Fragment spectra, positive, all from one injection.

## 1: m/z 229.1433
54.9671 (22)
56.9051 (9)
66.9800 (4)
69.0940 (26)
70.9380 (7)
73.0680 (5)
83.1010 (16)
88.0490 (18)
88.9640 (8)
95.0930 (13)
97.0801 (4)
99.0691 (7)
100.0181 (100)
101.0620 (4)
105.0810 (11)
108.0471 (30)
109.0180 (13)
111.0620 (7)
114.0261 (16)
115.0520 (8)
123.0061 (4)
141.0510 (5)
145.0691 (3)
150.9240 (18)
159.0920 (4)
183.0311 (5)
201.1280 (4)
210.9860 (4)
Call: Best ion formula, uncertain: C12H21O4+. Another ion of the same compound would help confirm this. Some main peaks are unassigned, so the spectrum may be mixed. It comes off at 57.6 min.

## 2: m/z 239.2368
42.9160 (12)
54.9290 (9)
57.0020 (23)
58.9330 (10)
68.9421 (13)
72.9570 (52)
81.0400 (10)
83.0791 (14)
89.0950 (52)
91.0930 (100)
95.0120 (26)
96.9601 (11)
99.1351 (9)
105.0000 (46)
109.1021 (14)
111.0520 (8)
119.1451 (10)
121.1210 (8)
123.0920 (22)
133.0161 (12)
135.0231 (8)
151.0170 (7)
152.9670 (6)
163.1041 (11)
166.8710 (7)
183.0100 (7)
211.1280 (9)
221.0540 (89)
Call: Best ion formula, uncertain: C16H31O+. Some main peaks are unassigned, so the spectrum may be mixed. It comes off at 57.6 min.

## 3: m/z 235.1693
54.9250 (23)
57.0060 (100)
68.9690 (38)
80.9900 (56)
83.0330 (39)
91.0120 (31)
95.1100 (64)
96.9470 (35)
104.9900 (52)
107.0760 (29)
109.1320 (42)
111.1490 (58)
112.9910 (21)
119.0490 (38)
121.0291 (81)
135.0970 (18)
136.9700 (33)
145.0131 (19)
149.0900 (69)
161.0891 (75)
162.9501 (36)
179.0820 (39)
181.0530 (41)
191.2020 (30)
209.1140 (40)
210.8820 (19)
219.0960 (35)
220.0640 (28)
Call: Best ion formula, uncertain: C15H23O2+. Some main peaks are unassigned, so the spectrum may be mixed. It comes off at 57.6 min.

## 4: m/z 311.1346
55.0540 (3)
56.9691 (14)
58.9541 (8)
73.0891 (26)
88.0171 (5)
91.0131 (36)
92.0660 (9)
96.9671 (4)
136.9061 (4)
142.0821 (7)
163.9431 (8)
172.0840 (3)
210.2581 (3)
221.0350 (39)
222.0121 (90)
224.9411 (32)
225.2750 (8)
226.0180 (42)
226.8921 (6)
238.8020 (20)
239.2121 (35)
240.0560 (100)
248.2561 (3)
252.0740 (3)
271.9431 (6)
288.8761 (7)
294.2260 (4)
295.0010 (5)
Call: Likely siloxane background ion. This scan alone may not settle the call. It comes off at 57.6 min.

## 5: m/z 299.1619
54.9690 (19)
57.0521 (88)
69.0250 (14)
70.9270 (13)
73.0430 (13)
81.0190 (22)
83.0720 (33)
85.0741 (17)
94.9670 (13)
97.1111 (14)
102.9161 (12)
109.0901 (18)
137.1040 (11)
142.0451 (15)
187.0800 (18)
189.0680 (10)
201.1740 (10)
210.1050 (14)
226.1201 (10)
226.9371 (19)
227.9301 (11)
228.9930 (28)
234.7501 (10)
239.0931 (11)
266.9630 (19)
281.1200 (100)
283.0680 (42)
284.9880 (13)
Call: Best ion formula, uncertain: C17H24NaO3+. Another ion of the same compound would help confirm this. It comes off at 57.6 min.

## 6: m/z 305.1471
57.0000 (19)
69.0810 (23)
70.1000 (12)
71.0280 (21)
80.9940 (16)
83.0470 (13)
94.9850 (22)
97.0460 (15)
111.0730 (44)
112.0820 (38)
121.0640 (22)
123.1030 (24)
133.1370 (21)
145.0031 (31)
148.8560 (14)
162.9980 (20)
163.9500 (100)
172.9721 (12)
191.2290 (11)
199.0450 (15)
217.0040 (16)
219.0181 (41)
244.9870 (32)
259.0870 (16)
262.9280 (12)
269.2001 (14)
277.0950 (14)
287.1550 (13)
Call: Best ion formula, uncertain: C14H22N2NaO4+. Another ion of the same compound would help confirm this. Some main peaks are unassigned, so the spectrum may be mixed. It comes off at 57.6 min.

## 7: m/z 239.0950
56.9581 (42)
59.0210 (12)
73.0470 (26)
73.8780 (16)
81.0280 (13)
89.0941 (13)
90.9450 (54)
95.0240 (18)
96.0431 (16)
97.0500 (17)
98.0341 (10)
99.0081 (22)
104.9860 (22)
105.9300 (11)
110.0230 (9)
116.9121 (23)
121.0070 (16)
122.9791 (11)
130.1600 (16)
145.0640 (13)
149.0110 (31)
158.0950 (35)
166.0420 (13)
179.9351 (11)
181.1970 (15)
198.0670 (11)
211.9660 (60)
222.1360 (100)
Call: No formula scored well. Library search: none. It comes off at 57.6 min.

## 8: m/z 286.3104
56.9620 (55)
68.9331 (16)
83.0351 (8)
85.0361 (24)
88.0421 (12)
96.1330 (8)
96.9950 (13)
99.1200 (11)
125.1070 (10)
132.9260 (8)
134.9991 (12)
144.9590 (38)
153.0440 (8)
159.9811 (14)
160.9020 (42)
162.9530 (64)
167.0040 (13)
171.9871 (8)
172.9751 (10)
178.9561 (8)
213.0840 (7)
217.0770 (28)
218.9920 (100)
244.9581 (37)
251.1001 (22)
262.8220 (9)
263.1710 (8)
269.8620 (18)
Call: Best ion formula, uncertain: C18H40NO+. Some main peaks are unassigned, so the spectrum may be mixed. It comes off at 57.6 min.

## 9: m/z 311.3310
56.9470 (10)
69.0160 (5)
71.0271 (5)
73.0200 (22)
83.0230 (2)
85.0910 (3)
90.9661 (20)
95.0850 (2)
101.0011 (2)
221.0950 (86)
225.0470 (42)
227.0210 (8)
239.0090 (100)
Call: Likely siloxane background ion. This scan alone may not settle the call. It comes off at 57.6 min.

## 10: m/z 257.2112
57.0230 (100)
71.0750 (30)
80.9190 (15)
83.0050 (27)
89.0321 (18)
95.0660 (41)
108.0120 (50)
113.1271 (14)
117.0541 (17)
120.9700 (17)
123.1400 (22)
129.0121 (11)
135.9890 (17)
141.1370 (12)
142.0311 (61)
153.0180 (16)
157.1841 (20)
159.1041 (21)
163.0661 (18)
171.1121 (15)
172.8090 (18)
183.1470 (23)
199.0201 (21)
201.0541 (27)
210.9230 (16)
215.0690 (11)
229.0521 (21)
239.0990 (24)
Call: Best ion formula, uncertain: C15H29O3+. Another ion of the same compound would help confirm this. Some main peaks are unassigned, so the spectrum may be mixed. It comes off at 57.6 min.

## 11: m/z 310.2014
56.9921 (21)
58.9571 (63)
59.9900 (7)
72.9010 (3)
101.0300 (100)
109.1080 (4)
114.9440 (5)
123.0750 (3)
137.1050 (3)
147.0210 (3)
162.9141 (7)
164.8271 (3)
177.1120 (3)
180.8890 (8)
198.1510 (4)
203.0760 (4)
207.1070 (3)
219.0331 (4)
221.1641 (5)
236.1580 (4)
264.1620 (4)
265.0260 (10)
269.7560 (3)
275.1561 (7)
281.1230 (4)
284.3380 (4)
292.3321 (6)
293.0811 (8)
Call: Best ion formula, uncertain: C17H28NO4+. Some main peaks are unassigned, so the spectrum may be mixed. It comes off at 57.6 min.

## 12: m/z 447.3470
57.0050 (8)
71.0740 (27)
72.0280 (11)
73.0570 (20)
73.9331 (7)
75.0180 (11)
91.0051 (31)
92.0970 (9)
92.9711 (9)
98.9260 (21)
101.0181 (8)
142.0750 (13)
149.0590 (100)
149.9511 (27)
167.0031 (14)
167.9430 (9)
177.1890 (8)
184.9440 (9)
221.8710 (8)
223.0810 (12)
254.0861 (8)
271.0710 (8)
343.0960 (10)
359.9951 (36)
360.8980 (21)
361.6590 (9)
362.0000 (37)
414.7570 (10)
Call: The ion is C28H47O4+. Some main peaks are unassigned, so the spectrum may be mixed. It comes off at 57.6 min.

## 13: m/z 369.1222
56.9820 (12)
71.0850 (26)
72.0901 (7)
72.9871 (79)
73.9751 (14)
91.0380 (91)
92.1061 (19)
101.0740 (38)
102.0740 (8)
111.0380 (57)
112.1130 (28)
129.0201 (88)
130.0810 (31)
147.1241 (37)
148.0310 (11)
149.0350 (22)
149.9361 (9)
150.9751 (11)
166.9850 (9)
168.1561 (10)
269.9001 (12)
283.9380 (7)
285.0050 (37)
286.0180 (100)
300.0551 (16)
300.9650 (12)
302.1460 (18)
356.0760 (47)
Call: No formula scored well. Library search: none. It comes off at 57.6 min.

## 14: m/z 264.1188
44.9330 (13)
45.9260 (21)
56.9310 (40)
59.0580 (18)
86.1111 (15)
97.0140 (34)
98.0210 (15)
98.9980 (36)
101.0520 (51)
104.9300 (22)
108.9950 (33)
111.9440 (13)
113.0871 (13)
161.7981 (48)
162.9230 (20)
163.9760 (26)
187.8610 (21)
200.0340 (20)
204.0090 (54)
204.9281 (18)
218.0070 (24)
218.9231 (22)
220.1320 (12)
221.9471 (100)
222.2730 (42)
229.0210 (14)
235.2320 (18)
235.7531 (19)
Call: No formula scored well. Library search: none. It comes off at 57.6 min.

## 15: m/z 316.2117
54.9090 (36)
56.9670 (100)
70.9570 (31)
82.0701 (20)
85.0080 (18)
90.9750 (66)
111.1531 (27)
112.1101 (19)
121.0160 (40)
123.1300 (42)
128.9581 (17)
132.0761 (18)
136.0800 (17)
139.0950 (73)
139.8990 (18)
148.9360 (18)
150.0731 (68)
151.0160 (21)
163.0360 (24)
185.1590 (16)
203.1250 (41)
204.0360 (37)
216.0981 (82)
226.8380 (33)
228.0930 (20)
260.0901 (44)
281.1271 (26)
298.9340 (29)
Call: No formula scored well. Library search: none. It comes off at 57.6 min.

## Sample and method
Organism or sample type: Homo sapiens
Mass spectrometer: Orbitrap Eclipse
Method: MS/MS in quadrupole linear ion trap
Material: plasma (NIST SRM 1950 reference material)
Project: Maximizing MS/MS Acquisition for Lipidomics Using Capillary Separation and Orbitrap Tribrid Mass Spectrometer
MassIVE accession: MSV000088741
